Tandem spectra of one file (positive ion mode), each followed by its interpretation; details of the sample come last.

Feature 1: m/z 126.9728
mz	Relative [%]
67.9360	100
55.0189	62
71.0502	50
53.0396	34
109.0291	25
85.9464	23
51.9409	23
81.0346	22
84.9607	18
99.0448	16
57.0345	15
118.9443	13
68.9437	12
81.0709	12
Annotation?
Losses from the precursor: C2H5NO2 to 51.9409. Elutes at 41 s.

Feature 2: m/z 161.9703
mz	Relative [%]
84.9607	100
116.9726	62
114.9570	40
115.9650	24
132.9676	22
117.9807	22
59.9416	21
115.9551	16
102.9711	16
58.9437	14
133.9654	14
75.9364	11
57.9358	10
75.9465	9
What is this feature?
Reads as inorganic or metal-containing ion. (p = 0.80). Elutes at 42 s.

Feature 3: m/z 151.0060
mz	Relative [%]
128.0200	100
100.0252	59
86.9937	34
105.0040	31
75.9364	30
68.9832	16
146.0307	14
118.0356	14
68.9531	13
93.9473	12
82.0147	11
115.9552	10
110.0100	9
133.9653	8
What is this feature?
Unassigned. Elutes at 43 s.

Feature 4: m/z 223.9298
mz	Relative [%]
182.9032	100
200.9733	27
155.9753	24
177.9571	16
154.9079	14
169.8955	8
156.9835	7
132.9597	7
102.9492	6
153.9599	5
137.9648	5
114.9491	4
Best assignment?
Reads as inorganic or metal-containing ion. (p = 0.80). Elutes at 43 s.

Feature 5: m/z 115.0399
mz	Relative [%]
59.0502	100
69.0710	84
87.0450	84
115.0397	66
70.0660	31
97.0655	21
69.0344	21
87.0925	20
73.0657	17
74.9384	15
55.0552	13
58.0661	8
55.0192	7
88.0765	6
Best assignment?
Losses from the precursor: CO to 87.0450, CH2O2 to 69.0344. Elutes at 47 s.

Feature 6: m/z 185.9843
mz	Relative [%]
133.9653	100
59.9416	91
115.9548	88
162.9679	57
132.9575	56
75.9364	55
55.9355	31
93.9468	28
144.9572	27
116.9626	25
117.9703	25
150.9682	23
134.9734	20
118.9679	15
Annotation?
Reads as inorganic or metal-containing ion. (p = 0.80). Elutes at 47 s.

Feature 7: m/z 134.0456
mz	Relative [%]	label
88.0402	100	C3H6NO2+ (loss of CH2O2)
60.0455	54	C2H6NO+ (loss of C2H2O3)
74.0247	23	C2H4NO2+ (loss of C2H4O2)
97.0086	15
68.9976	9	C3HO2+ (loss of CH7NO2)
125.0029	7
78.9979	7
88.0767	6
What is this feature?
Tentatively Iminodiacetic acid, O=C(O)CNCC(=O)O (C4H7NO4, [M+H]+). Likely class: Carboxylic acids and derivatives. (p = 0.64). Elutes at 47 s.
Ranked candidates for C4H7NO4 [M+H]+: Iminodiacetic acid, O=C(O)CNCC(=O)O 0.64; Aspartic acid, NC(CC(=O)O)C(=O)O 0.07; something else 0.29

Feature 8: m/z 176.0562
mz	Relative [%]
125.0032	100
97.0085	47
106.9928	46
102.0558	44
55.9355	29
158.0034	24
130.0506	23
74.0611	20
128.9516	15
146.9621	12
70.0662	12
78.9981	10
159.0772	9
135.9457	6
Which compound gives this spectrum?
C6H10NO5+; most likely C6H9NO5 as [M+H]+. No structure assigned. Some main peaks are unassigned, so the spectrum may be mixed. Elutes at 49 s.

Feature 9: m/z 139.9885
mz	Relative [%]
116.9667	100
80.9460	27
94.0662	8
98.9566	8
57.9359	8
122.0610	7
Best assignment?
Reads as inorganic or metal-containing ion. (p = 0.80). Elutes at 58 s.

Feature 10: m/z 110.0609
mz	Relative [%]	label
110.0609	100	C6H8NO+ precursor
82.0663	13	C5H8N+ (loss of CO)
72.9382	7
90.9486	4
55.0553	4	C4H7+ (loss of C2HNO)
87.0052	4
92.0504	3	C6H6N+ (loss of H2O)
68.0503	3	C4H6N+ (loss of C2H2O)
What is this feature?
Ion formula probably C6H8NO+. This ion alone may not settle the call. (p = 0.75). Elutes at 75 s.

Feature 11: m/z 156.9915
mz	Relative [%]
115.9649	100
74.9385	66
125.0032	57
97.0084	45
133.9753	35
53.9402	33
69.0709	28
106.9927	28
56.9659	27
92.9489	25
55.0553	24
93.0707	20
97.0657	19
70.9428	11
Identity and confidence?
Reads as inorganic or metal-containing ion. (p = 0.80). Elutes at 86 s.

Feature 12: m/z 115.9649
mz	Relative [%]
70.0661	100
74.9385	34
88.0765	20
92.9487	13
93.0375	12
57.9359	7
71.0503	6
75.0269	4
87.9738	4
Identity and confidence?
No confident match or formula. Elutes at 92 s.

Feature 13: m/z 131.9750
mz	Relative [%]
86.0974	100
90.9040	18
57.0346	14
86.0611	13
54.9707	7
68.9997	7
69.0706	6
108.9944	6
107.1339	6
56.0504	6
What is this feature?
No annotation. Elutes at 94 s.

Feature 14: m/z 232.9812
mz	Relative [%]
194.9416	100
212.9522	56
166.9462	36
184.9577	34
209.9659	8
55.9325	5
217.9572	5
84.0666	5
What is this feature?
Reads as inorganic or metal-containing ion. (p = 0.80). Elutes at 122 s.

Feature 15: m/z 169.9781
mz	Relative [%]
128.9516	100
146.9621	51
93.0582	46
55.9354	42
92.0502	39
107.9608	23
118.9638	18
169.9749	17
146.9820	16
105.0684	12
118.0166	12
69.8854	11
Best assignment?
Reads as inorganic or metal-containing ion. (p = 0.80). Elutes at 154 s.

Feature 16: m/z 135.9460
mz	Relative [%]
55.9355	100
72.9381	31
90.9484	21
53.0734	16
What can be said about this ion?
Reads as inorganic or metal-containing ion. (p = 0.80). Elutes at 185 s.

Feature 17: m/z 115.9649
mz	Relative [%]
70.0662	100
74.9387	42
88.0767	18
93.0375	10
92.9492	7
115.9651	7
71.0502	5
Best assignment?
Not annotated. Elutes at 252 s.

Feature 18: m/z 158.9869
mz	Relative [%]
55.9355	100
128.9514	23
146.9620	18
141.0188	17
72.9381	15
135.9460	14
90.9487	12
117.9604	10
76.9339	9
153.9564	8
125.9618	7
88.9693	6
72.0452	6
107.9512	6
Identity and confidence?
Reads as inorganic or metal-containing ion. (p = 0.80). Elutes at 259 s.

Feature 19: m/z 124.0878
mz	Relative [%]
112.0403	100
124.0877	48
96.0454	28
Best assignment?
Ion formula probably C6H10N3+. Elutes at 287 s.

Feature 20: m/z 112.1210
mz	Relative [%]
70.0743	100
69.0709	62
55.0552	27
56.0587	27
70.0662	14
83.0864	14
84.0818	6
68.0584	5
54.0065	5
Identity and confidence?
Losses from the precursor: C3H6 to 70.0743, C4H8 to 56.0587. Elutes at 304 s.

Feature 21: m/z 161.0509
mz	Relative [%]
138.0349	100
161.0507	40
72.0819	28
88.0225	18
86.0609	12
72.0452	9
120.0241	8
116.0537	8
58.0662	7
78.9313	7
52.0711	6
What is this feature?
Unassigned. Elutes at 418 s.

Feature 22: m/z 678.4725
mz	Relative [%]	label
184.0742	100	C5H15NO4P+
86.0974	64	C5H12N+
678.4745	31	C35H69NO9P+ precursor
125.0005	24	C2H6O4P+
60.0818	23	C3H10N+
71.0740	7
104.1079	6	C5H14NO+
98.9852	5	H4O4P+
Identity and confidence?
C35H69NO9P+; most likely C35H68NO9P as [M+H]+. No structure assigned. Likely class: Glycerophospholipids. (p = 0.81). Elutes at 696 s.

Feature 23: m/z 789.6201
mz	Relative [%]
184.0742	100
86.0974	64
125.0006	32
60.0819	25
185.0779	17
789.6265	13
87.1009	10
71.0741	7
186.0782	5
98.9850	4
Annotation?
No confident match or formula. Elutes at 702 s.

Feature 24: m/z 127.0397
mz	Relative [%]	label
127.0399	100	C6H7O3+ precursor
57.0346	45	C3H5O+ (loss of C3H2O2)
55.0189	21	C3H3O+ (loss of C3H4O2)
71.0502	17	C4H7O+ (loss of C2O2)
53.0396	13	C4H5+ (loss of C2H2O3)
58.9442	4
90.1123	4
69.0458	4
76.1086	4
63.8855	4
56.9355	4
What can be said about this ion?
Ion formula probably C6H7O3+. (p = 0.58). Elutes at 788 s.

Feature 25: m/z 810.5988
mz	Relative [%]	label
184.0735	100	C9H12O4+•
86.0971	79	C5H12N+
125.0001	29	C2H6O4P+
810.6015	21	C46H85NO8P+ precursor
60.0816	20	C3H10N+
71.0737	12
146.9821	12
57.0707	5	C4H9+
98.9849	5	H4O4P+
67.0550	5	C5H7+
81.0705	4	C6H9+
104.1076	4	C5H14NO+
Which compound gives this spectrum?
Ion formula probably C46H85NO8P+. This scan alone may not settle the call. (p = 0.74). Elutes at 848 s.

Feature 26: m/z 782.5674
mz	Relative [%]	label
86.0971	100	C5H12N+
184.0736	85	C9H12O4+•
146.9820	35	C2H5NaO4P+
782.5659	33	C42H82NNaO8P+ precursor
125.0001	31
60.0817	25	C3H10N+
71.0738	20
57.0708	19	C4H9+
67.0551	15	C5H7+
81.0706	14	C6H9+
55.0551	13	C4H7+
95.0862	12	C7H11+
69.0706	11	C5H9+
71.0862	10	C5H11+
What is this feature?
C42H82NNaO8P+; most likely C42H82NO8P as [M+Na]+. No structure assigned. Likely class: Glycerophospholipids. (p = 0.73). Elutes at 864 s.

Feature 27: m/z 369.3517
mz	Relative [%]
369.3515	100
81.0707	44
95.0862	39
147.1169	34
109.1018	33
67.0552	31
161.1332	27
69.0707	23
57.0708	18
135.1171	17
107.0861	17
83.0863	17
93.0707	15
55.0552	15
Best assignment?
No confident match or formula. Elutes at 881 s.

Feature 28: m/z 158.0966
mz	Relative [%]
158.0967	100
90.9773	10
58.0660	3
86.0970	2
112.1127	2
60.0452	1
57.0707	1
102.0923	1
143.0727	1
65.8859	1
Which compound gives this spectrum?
Ion formula probably C11H12N+. This spectrum alone may not be enough to confirm it. Elutes at 888 s.

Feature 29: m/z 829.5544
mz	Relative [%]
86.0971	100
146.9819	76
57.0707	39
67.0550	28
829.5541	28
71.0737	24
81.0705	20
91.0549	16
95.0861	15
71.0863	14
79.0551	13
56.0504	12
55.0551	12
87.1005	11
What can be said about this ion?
A weak lead: PC 38:6, C46H80NO8P, [M+Na]+. The selected precursor is its M+1 isotope peak. (p = 0.57). Elutes at 930 s.

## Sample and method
Instrument: Q Exactive
Run type: blank
Title: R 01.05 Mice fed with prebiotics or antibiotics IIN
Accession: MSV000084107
